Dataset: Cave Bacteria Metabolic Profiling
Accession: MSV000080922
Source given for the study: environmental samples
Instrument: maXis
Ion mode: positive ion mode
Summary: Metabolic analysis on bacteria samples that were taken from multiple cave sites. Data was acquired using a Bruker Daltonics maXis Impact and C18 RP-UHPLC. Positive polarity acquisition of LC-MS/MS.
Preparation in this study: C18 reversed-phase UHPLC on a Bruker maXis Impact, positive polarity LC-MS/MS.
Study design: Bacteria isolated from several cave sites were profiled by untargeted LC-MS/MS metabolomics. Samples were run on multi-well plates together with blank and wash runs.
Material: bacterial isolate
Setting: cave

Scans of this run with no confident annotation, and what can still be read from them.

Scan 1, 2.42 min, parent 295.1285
# ++++ (50-100%)
120.081 [C8H10N+]
# +++ (20-50%)
186.091 [C12H12NO+],232.096 [C13H14NO3+ (CH5NO2 lost)]
# ++ (5-20%)
84.043,91.057,103.055 [C8H7+],107.049 [C7H7O+],130.054,136.073,137.074
Call: Tentatively Glutamylphenylalanine, NC(CCC(=O)NC(Cc1ccccc1)C(=O)O)C(=O)O (C14H18N2O5, [M+H]+). Class: Carboxylic acids and derivatives. Confidence 0.58.
Structure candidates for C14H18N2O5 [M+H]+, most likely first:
Glutamylphenylalanine, NC(CCC(=O)NC(Cc1ccccc1)C(=O)O)C(=O)O: 0.58
something else: 0.42

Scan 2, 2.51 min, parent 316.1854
# ++++ (50-100%)
116.070 [C5H10NO2+],129.104,173.128 [C8H17N2O2+]
# +++ (20-50%)
86.100,110.072 [C5H8N3+],128.105,142.084,149.064,159.094,301.117
Call: Likely formula C14H25N3O5 ([M+H]+, ion C14H26N3O5+). This scan alone may not settle the call. Confidence 0.92.
Structure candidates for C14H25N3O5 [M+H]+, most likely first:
Ser-Ile-Pro, CCC(C)C(NC(=O)C(N)CO)C(=O)N1CCCC1C(=O)O: 0.09
Ser-Leu-Pro, CC(C)CC(NC(=O)C(N)CO)C(=O)N1CCCC1C(=O)O: 0.03
Thr-Val-Pro, CC(C)C(NC(=O)C(N)C(C)O)C(=O)N1CCCC1C(=O)O: 0.03
something else: 0.85

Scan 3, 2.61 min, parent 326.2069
# ++++ (50-100%)
229.155 [C11H21N2O3+ (C5H7NO lost)]
# ++ (5-20%)
98.060 [C5H8NO+],110.071 [C5H8N3+],126.056 [C6H8NO2+],129.101 [C6H13N2O+],183.148 [C10H19N2O+],195.117 [C15H15+],211.141,230.158,326.207 [C16H28N3O4+ precursor]
Call: Tentatively Pro-Pro-Ile, CCC(C)C(NC(=O)C1CCCN1C(=O)C1CCCN1)C(=O)O or a related isomer (C16H27N3O4, [M+H]+). Class: Polypeptides. Confidence 0.50.
Structure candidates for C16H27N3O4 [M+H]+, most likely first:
Pro-Pro-Ile, CCC(C)C(NC(=O)C1CCCN1C(=O)C1CCCN1)C(=O)O: 0.34
something else: 0.66

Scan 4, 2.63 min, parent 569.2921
# ++++ (50-100%)
227.103,569.293 [C25H41N6O9+ precursor]
# +++ (20-50%)
199.108 [C9H15N2O3+],324.155,340.186,472.239 [C20H34N5O8+ (C5H7NO lost)]
# ++ (5-20%)
195.113 [C10H15N2O2+],244.129 [C10H18N3O4+],246.145 [C10H20N3O4+],552.264 [C25H38N5O9+ (NH3 lost)]
Call: Likely formula C25H40N6O9 ([M+H]+, ion C25H41N6O9+). Class: Polypeptides. Confidence 0.86.
Structure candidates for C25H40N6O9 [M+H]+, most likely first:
CCC(C)C(NC(=O)C(CCC(=O)O)NC(=O)C1CCCN1C(=O)C1CCCN1)C(=O)NC(CC(N)=O)C(=O)O: 0.20
CC(C)CC(NC(=O)C(CCC(=O)O)NC(=O)C1CCCN1C(=O)C1CCCN1)C(=O)NC(CC(N)=O)C(=O)O (in silico): 0.04
something else: 0.76

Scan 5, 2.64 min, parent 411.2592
# ++++ (50-100%)
213.124 [C10H17N2O3+]
# ++ (5-20%)
116.071 [C5H10NO2+],171.148 [C9H19N2O+],214.126
# + (0-5%)
129.101
Call: [M+H]+ of C20H34N4O5; probably CC(C)C(N)C(=O)NC(C(=O)N1CCCC1C(=O)N1CCCC1C(=O)O)C(C)C or a near isomer. Class: Polypeptides. Confidence 0.77.
Structure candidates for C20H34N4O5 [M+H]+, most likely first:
CC(C)C(N)C(=O)NC(C(=O)N1CCCC1C(=O)N1CCCC1C(=O)O)C(C)C: 0.77
something else: 0.23

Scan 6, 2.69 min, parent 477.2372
# ++++ (50-100%)
229.154 [C11H21N2O3+]
# +++ (20-50%)
150.055 [C8H8NO2+],151.062 [C6H7N4O+],157.097 [C7H13N2O2+],168.066 [C8H10NO3+],214.053 [C9H12NO3S+],249.091
# ++ (5-20%)
221.103,229.117,230.156
Call: Likely formula C20H36N4O7S ([M+H]+, ion C20H37N4O7S+). Class: Polypeptides. Confidence 0.88.
Structure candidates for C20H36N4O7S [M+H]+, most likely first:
CCC(C)C(NC(=O)C1CCCN1C(=O)C(CCS(C)=O)NC(=O)C(N)C(C)O)C(=O)O (in silico): 0.08
CC(C)CC(NC(=O)C1CCCN1C(=O)C(CCS(C)=O)NC(=O)C(N)C(C)O)C(=O)O (in silico): 0.03
something else: 0.89

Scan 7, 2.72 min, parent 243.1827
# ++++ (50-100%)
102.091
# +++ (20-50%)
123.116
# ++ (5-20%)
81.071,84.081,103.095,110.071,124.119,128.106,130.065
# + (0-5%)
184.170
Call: Small ions: 84.081 C5H10N+, 81.071 C6H9+. Often a marker: 84.081 (lysine or pipecolate immonium); isomers are possible. Tentative formulas, best first: C11H23N4O2+ 0.08. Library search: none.

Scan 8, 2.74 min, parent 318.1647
# ++++ (50-100%)
227.118,300.171
# +++ (20-50%)
120.080 [C8H10N+],125.071 [C6H9N2O+],129.101 [C6H13N2O+],153.102 [C8H13N2O+],173.129 [C8H17N2O2+],181.096 [C9H13N2O2+],244.165 [C11H22N3O3+ (C2H2O3 lost)],255.112
Call: Best ion formula, uncertain: C13H24N3O6+. This scan alone may not settle the call. Confidence 0.61.

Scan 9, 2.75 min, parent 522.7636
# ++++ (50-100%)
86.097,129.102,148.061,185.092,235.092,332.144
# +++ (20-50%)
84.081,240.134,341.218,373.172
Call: Small ions: 86.097 C5H12N+, 84.081 C5H10N+. Often a marker: 86.097 (leucine or isoleucine immonium), 84.081 (lysine or pipecolate immonium); isomers are possible. No confident formula. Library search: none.

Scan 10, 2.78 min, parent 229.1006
# ++++ (50-100%)
125.070 [C6H9N2O+],181.096 [C9H13N2O2+ (CH4S lost)]
# +++ (20-50%)
153.102 [C8H13N2O+ (C2H4OS lost)],212.038
# ++ (5-20%)
84.045 [C4H6NO+],108.043 [C6H6NO+],129.099,153.066 [C7H9N2O2+ (C3H8S lost)],158.028 [C6H8NO2S+ (C4H9N lost)],182.104
Call: Likely formula C10H16N2O2S ([M+H]+, ion C10H17N2O2S+). This scan alone may not settle the call. Confidence 0.90.
Structure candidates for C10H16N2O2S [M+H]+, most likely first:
cyclo(methionylpropyl), CSCCC1NC(=O)C2CCCN2C1=O: 0.47
something else: 0.53

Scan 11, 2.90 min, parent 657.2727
# ++++ (50-100%)
332.145
# +++ (20-50%)
185.092 [C8H13N2O3+],215.139 [C10H19N2O3+],217.119,235.092,314.170,344.181
# ++ (5-20%)
157.097 [C7H13N2O2+],227.102,333.147
Call: Likely formula C27H40N6O13 ([M+H]+, ion C27H41N6O13+). Confidence 0.87.
Structure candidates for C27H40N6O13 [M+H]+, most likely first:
CC(C)C(NC(=O)C(CC(=O)O)NC(=O)C1CCC(=O)N1)C(=O)N1CCCC1C(=O)NC(CO)C(=O)NC(CCC(=O)O)C(=O)O (in silico): 0.14
something else: 0.86

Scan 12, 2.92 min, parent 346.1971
# ++++ (50-100%)
201.123 [C9H17N2O3+]
# +++ (20-50%)
86.097 [C5H12N+],132.103 [C6H14NO2+],141.102 [C7H13N2O+],169.098 [C8H13N2O2+],187.108 [C8H15N2O3+],247.128 [C10H19N2O5+ (C5H9NO lost)]
# ++ (5-20%)
110.070 [C5H8N3+],166.086 [C9H12NO2+],229.119 [C10H17N2O4+]
Call: Likely formula C15H27N3O6 ([M+H]+, ion C15H28N3O6+). Confidence 0.97.
Structure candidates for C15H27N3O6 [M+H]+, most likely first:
Val-Asp-Leu, CC(C)CC(NC(=O)C(CC(=O)O)NC(=O)C(N)C(C)C)C(=O)O: 0.11
something else: 0.89

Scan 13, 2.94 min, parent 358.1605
# ++++ (50-100%)
86.097 [C5H12N+],181.061 [C8H9N2O3+],183.113 [C9H15N2O2+]
# +++ (20-50%)
84.045 [C4H6NO+],132.101 [C6H14NO2+],139.050 [C6H7N2O2+],201.123 [C9H17N2O3+],209.055 [C9H9N2O4+],215.138 [C10H19N2O3+],229.118 [C10H17N2O4+]
Call: Best ion formula, uncertain: C15H24N3O7+. Confidence 0.76.

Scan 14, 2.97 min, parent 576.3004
# ++++ (50-100%)
217.118,314.170
# +++ (20-50%)
110.071 [C5H8N3+],155.091,235.118,266.124,363.177
# ++ (5-20%)
183.149 [C10H19N2O+],259.135 [C16H19O3+],315.171
Call: Likely formula C26H43N5O8 ([M+Na]+, ion C26H43N5NaO8+). Another ion of the same compound would help confirm this. Confidence 0.74.

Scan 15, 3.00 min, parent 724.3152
# ++++ (50-100%)
437.203
# +++ (20-50%)
120.081 [C8H10N+],185.092 [C8H13N2O3+],217.082,253.118,288.118,314.151,438.205,724.313 [C31H46N7O13+ precursor]
# ++ (5-20%)
235.108 [C12H15N2O3+]
Call: Likely formula C31H45N7O13 ([M+H]+, ion C31H46N7O13+). Confidence 0.89.

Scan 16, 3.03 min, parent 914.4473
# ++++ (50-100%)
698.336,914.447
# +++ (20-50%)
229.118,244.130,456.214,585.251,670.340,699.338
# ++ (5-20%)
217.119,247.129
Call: No confident formula. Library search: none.

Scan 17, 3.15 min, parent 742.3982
# ++++ (50-100%)
284.125,383.193,496.278,742.398 [C33H56N7O12+ precursor]
# +++ (20-50%)
155.081 [C7H11N2O2+],169.133 [C9H17N2O+],331.162,369.213,397.209,468.281
Call: Tentatively CCC(C)C(NC(=O)C(CCC(=O)O)NC(=O)CNC(=O)C1CCCN1C(=O)C(N)C(C)C)C(=O)NC(C(=O)NC(CCC(=O)O)C(=O)O)C(C)C or a related isomer (C33H55N7O12, [M+H]+). Confidence 0.59.
Structure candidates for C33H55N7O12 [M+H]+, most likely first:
CCC(C)C(NC(=O)C(CCC(=O)O)NC(=O)CNC(=O)C1CCCN1C(=O)C(N)C(C)C)C(=O)NC(C(=O)NC(CCC(=O)O)C(=O)O)C(C)C: 0.59
CC(C)CC(NC(=O)C(CCC(=O)O)NC(=O)CNC(=O)C1CCCN1C(=O)C(N)C(C)C)C(=O)NC(C(=O)NC(CCC(=O)O)C(=O)O)C(C)C (in silico): 0.03
something else: 0.38

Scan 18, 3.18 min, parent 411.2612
# ++++ (50-100%)
153.103 [C8H13N2O+],197.129 [C10H17N2O2+],215.139 [C10H19N2O3+]
# +++ (20-50%)
169.134 [C9H17N2O+],181.098 [C9H13N2O2+],298.177 [C14H24N3O4+]
# ++ (5-20%)
112.113 [C7H14N+],141.139 [C8H17N2+],216.142,299.178
Call: Likely formula C20H34N4O5 ([M+H]+, ion C20H35N4O5+). Confidence 0.87.

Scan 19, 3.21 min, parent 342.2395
# ++++ (50-100%)
229.155 [C11H21N2O3+]
# ++ (5-20%)
86.097 [C5H12N+],110.071 [C5H8N3+],183.149 [C10H19N2O+],230.157
# + (0-5%)
98.061 [C5H8NO+],132.102 [C6H14NO2+],144.101 [C7H14NO2+],211.142 [C11H19N2O2+],243.136 [C11H19N2O4+ (C6H13N lost)]
Call: [M+H]+ of C17H31N3O4; probably diprotin A, CCC(C)C(N)C(=O)N1CCCC1C(=O)NC(C(=O)O)C(C)CC or a near isomer. Confidence 0.86.

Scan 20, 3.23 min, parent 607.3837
# ++++ (50-100%)
197.130 [C10H17N2O2+],213.125 [C10H17N2O3+],296.198
# +++ (20-50%)
169.134 [C9H17N2O+],395.266
# ++ (5-20%)
116.071 [C5H10NO2+],198.132,214.127,297.201,367.271
Call: Tentatively CC(C)C(NC(=O)C1CCCN1)C(=O)NC(C(=O)NC(C(=O)N1CCCC1C(=O)N1CCCC1C(=O)O)C(C)C)C(C)C or a related isomer (C30H50N6O7, [M+H]+). Class: Polypeptides. Confidence 0.65.
Structure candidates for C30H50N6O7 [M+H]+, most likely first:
CC(C)C(NC(=O)C1CCCN1)C(=O)NC(C(=O)NC(C(=O)N1CCCC1C(=O)N1CCCC1C(=O)O)C(C)C)C(C)C: 0.65
CC(C)C(N)C(=O)N1CCCC1C(=O)NC(C(=O)NC(C(=O)N1CCCC1C(=O)N1CCCC1C(=O)O)C(C)C)C(C)C (in silico): 0.04
something else: 0.31

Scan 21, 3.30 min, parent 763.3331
# ++++ (50-100%)
244.165 [C11H22N3O3+],763.332 [C35H51N6O11S+ precursor]
# +++ (20-50%)
345.111,699.334
# ++ (5-20%)
217.132,226.155 [C11H20N3O2+],276.054,373.106,492.180,700.338
Call: Best ion formula, uncertain: C35H51N6O11S+. Confidence 0.59.

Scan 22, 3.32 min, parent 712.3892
# ++++ (50-100%)
183.150 [C10H19N2O+],211.145 [C11H19N2O2+],217.119,312.193,427.256
# +++ (20-50%)
597.324
# ++ (5-20%)
294.181,313.195,383.193,428.259
Call: Best ion formula, uncertain: C32H54N7O11+. Confidence 0.59.

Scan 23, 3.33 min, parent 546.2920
# ++++ (50-100%)
233.129 [C13H17N2O2+],261.123 [C14H17N2O3+]
# +++ (20-50%)
376.185
# ++ (5-20%)
116.071 [C5H10NO2+],136.076 [C8H10NO+],143.118 [C7H15N2O+],171.114 [C8H15N2O2+],234.133,262.126,279.134 [C14H19N2O4+]
Call: Tentatively CC(N)C(=O)NC(C(=O)N1CCCC1C(=O)NC(Cc1ccc(O)cc1)C(=O)N1CCCC1C(=O)O)C(C)C or a related isomer (C27H39N5O7, [M+H]+). Class: Polypeptides. Confidence 0.62.
Structure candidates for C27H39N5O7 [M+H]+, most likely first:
CC(N)C(=O)NC(C(=O)N1CCCC1C(=O)NC(Cc1ccc(O)cc1)C(=O)N1CCCC1C(=O)O)C(C)C: 0.62
something else: 0.38

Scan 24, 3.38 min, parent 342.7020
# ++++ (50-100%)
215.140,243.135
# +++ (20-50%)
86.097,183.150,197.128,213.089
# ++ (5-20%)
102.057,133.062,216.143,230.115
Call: Small ions: 102.057 C4H8NO2+, 86.097 C5H12N+. Often a marker: 86.097 (leucine or isoleucine immonium); isomers are possible. No confident formula. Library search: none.

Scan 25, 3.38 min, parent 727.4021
# ++++ (50-100%)
284.126,514.290
# +++ (20-50%)
155.083 [C7H11N2O2+],186.125 [C8H16N3O2+],369.213,397.210,515.292
# ++ (5-20%)
245.128,285.129,398.211
Call: Best ion formula, uncertain: C32H55N8O11+. This scan alone may not settle the call. Confidence 0.84.

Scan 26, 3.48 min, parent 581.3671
# ++++ (50-100%)
169.135 [C9H17N2O+],197.129 [C10H17N2O2+],215.140 [C10H19N2O3+]
# +++ (20-50%)
155.082 [C7H11N2O2+],272.161 [C12H22N3O4+],310.213 [C16H28N3O3+],581.366 [C28H49N6O7+ precursor]
# ++ (5-20%)
216.142,367.235 [C18H31N4O4+],385.245
Call: Likely formula C28H48N6O7 ([M+H]+, ion C28H49N6O7+). Class: Polypeptides. This scan alone may not settle the call. Confidence 0.87.
Structure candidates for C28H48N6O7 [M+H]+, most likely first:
CC(C)CC(NC(=O)C(NC(=O)C1CCCN1)C(C)C)C(=O)NCC(=O)N1CCCC1C(=O)NC(C(=O)O)C(C)C: 0.16
something else: 0.84

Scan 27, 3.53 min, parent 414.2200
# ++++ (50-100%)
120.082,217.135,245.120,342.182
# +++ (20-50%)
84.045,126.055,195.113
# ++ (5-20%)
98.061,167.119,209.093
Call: Small ions: 84.045 C4H6NO+. Often a marker: 84.045 (glutamate or glutamine fragment); isomers are possible. No confident formula. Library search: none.

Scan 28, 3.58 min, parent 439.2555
# ++++ (50-100%)
116.071 [C5H10NO2+],197.129 [C10H17N2O2+],229.155 [C11H21N2O3+]
# +++ (20-50%)
183.150 [C10H19N2O+],211.144 [C11H19N2O2+]
# ++ (5-20%)
86.097 [C5H12N+],198.131,215.138 [C10H19N2O3+],230.157,326.207 [C16H28N3O4+]
Call: Likely formula C21H34N4O6 ([M+H]+, ion C21H35N4O6+). Confidence 0.85.

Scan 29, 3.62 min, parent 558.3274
# ++++ (50-100%)
263.139 [C14H19N2O3+],360.191
# +++ (20-50%)
361.194
# ++ (5-20%)
126.055 [C6H8NO2+],171.150 [C9H19N2O+],195.113 [C10H15N2O2+],229.155 [C11H21N2O3+],264.142
# + (0-5%)
199.144 [C10H19N2O2+],327.209
Call: [M+H]+ of C29H43N5O6; probably CC(C)C(N)C(=O)NC(C(=O)N1CCCC1C(=O)N1CCCC1C(=O)NC(Cc1ccccc1)C(=O)O)C(C)C or a near isomer. Class: Polypeptides. Confidence 0.78.
Structure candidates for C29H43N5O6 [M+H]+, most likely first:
CC(C)C(N)C(=O)NC(C(=O)N1CCCC1C(=O)N1CCCC1C(=O)NC(Cc1ccccc1)C(=O)O)C(C)C: 0.78
something else: 0.22

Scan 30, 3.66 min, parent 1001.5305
# ++++ (50-100%)
581.366,1001.531 [C47H73N10O14+ precursor]
# +++ (20-50%)
197.129 [C10H17N2O2+],215.139,292.130,421.172,617.292,730.378,787.399
# ++ (5-20%)
582.369
Call: Likely formula C47H72N10O14 ([M+H]+, ion C47H73N10O14+). Class: Carboxylic acids and derivatives. Confidence 0.85.
Structure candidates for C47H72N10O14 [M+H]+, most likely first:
CC(C)CC(NC(=O)C(NC(=O)C1CCCN1C(=O)C(CCC(=O)O)NC(=O)C(CCC(N)=O)NC(=O)C(N)Cc1ccc(O)cc1)C(C)C)C(=O)NCC(=O)N1CCCC1C(=O)NC(C(=O)O)C(C)C: 0.43
something else: 0.57

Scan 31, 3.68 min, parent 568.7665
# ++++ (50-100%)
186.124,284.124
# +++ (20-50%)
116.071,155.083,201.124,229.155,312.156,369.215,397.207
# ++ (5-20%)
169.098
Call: Small ions: 116.071 C5H10NO2+. No confident formula. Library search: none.

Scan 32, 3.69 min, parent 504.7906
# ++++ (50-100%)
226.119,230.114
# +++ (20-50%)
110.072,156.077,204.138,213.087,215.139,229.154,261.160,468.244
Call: No confident formula. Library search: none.

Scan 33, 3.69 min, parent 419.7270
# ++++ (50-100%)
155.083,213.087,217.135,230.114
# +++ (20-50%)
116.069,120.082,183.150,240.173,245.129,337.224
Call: Small ions: 116.069 C5H10NO2+. No confident formula. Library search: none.

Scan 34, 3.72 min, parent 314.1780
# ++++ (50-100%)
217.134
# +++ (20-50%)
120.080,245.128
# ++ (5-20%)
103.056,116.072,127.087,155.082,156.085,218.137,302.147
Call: Small ions: 116.072 C5H10NO2+. No confident formula. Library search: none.
